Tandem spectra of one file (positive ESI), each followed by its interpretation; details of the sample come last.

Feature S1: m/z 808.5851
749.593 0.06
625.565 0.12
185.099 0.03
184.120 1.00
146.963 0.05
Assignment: Best ion formula, uncertain: C46H83NO8P+. Much of the strong signal is not assigned to this ion. Eluted at 2557 s.

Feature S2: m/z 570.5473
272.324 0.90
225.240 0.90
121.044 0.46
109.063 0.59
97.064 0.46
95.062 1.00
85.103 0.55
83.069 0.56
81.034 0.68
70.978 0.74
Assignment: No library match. Formula: undetermined. Eluted at 2551 s.

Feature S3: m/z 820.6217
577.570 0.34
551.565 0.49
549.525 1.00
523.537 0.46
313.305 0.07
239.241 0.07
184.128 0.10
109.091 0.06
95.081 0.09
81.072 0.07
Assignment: Best ion formula, uncertain: C48H87NO7P+. Likely class: Glycerophospholipids. (p = 0.58). Eluted at 2536 s.
Fragment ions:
  549.525 C39H67N+•
  577.570 C42H73+

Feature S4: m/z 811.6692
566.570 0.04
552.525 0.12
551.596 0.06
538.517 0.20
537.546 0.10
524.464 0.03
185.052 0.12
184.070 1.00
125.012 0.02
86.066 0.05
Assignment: Best ion formula, uncertain: C47H92N2O6P+. Eluted at 2563 s.

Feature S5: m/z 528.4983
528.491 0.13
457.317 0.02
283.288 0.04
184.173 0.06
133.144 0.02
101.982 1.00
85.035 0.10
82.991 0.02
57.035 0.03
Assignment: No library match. Formula candidates: C32H66NO4+ (score 0.29, explains 26%). Eluted at 2562 s.

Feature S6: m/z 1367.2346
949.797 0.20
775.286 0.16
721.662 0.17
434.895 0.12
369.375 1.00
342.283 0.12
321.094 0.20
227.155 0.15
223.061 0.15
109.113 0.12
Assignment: Best ion formula, uncertain: C94H160NO4+. Another ion of the same compound would help confirm this. Eluted at 2546 s.

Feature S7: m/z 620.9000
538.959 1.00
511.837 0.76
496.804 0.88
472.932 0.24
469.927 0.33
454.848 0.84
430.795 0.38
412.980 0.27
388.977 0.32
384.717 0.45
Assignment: Reads as inorganic or metal-containing ion. (p = 0.65). Eluted at 2533 s.

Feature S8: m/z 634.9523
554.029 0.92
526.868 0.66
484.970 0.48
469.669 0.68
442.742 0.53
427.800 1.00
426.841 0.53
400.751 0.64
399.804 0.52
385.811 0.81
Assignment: Reads as inorganic or metal-containing ion. (p = 0.65). Eluted at 2555 s.

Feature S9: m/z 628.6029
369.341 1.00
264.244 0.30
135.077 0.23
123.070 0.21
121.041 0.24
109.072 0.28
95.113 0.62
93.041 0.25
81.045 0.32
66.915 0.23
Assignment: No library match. Formula: undetermined. Eluted at 2554 s.

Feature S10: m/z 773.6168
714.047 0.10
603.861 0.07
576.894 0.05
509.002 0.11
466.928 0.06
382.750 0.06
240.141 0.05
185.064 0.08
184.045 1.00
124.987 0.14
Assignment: Best ion formula, uncertain: C43H86N2O7P+. Eluted at 2541 s.

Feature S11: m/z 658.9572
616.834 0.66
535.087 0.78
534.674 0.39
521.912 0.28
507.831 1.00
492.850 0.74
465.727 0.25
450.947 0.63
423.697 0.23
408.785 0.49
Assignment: Reads as inorganic or metal-containing ion. (p = 0.65). Eluted at 2555 s.

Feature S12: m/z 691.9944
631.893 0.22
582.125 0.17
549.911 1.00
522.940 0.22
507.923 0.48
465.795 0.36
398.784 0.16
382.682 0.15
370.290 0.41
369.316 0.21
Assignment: Reads as inorganic or metal-containing ion. (p = 0.65). Eluted at 2564 s.

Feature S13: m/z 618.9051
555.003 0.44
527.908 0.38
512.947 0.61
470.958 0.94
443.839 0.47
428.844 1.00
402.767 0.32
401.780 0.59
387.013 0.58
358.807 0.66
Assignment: Reads as inorganic or metal-containing ion. (p = 0.65). Eluted at 2565 s.

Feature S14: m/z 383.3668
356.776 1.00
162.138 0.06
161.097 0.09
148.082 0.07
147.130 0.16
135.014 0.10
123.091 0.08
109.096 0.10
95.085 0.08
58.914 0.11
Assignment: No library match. Formula: undetermined. Eluted at 2562 s.

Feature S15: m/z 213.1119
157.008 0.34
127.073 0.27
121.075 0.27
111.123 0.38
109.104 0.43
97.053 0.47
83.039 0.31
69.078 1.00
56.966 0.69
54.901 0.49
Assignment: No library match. Formula: undetermined. Eluted at 2558 s.

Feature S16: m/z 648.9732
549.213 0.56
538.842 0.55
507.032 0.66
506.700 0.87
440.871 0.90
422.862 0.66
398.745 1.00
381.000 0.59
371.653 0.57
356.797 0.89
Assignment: Reads as inorganic or metal-containing ion. (p = 0.65). Eluted at 2555 s.

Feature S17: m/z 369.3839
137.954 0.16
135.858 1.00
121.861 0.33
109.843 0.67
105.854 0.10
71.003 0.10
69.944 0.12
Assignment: Best ion formula, uncertain: C23H49N2O+. Much of the strong signal is not assigned to this ion. Eluted at 2529 s.

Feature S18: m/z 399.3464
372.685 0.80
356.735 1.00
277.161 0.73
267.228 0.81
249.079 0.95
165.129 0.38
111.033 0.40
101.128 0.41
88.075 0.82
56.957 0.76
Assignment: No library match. Formula: undetermined. Eluted at 2536 s.

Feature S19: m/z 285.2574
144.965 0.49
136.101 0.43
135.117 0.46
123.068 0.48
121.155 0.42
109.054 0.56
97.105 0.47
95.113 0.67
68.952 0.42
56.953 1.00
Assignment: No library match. Formula: undetermined. Eluted at 2531 s.

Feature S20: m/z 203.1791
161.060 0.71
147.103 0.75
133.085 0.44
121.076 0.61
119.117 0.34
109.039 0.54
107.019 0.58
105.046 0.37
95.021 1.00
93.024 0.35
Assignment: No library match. Formula: undetermined. Eluted at 2533 s.

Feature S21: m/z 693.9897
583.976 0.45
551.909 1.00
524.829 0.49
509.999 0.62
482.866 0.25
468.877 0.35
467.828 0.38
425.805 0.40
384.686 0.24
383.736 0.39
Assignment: Reads as inorganic or metal-containing ion. (p = 0.65). Eluted at 2533 s.

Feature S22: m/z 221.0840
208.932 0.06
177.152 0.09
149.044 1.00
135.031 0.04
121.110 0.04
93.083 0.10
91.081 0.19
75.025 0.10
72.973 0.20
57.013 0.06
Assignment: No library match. Formula: undetermined. Mass differences fit C6H10O4 to 75.025. Eluted at 2535 s.

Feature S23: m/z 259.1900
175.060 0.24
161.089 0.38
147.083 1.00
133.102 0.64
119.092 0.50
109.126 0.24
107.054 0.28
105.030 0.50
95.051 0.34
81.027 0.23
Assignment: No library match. Formula: undetermined. Eluted at 2536 s.

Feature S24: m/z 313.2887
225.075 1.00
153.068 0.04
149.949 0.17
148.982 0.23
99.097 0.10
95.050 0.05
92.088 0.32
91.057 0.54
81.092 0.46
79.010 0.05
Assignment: Best ion formula, uncertain: C23H37+. Possibly formed in the source. Much of the strong signal is not assigned to this ion. Eluted at 2531 s.

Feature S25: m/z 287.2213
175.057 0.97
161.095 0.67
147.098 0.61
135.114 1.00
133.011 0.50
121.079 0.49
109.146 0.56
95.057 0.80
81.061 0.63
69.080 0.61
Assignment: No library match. Formula: undetermined. Eluted at 2549 s.

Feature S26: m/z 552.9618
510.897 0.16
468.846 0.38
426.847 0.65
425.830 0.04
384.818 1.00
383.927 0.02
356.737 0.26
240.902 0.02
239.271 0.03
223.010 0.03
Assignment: Reads as inorganic or metal-containing ion. (p = 0.65). Eluted at 2536 s.

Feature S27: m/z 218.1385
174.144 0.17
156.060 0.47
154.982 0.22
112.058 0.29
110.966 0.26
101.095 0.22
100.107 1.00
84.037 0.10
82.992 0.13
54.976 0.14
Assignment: Best ion formula, uncertain: C10H20NO4+. Much of the strong signal is not assigned to this ion. Eluted at 2558 s.

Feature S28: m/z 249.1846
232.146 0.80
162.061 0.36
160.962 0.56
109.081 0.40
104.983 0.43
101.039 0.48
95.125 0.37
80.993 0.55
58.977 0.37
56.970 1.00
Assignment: Best ion formula, uncertain: C16H25O2+. Much of the strong signal is not assigned to this ion. Eluted at 2532 s.

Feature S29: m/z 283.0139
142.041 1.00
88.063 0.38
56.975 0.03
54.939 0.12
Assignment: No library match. Formula candidates: C11H9Cl2N4O+ (score 0.13, explains 54%). Eluted at 2553 s.

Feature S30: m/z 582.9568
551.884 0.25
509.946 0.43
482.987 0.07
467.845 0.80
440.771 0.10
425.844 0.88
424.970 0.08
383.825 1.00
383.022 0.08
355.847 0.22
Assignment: Reads as inorganic or metal-containing ion. (p = 0.65). Eluted at 2551 s.

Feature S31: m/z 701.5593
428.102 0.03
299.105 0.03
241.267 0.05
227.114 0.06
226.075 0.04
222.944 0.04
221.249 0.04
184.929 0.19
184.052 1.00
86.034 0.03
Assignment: Best ion formula, uncertain: C39H78N2O6P+. (p = 0.54). Eluted at 2531 s.
Fragment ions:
  227.114 C7H20N2O4P+

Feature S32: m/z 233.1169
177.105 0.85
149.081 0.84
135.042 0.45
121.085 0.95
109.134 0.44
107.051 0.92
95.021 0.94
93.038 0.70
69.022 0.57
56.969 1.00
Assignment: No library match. Formula: undetermined. Eluted at 2539 s.

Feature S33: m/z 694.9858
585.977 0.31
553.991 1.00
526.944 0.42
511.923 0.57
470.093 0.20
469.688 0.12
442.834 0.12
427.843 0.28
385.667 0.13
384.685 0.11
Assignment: Reads as inorganic or metal-containing ion. (p = 0.65). Eluted at 2558 s.

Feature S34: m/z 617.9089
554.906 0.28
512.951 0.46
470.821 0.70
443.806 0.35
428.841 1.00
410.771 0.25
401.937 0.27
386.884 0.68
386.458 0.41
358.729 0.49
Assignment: Reads as inorganic or metal-containing ion. (p = 0.65). Eluted at 2541 s.

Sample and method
Sample origin: Homo sapiens
Instrument: Orbitrap Eclipse
Method: MS/MS in quadrupole linear ion trap
Material: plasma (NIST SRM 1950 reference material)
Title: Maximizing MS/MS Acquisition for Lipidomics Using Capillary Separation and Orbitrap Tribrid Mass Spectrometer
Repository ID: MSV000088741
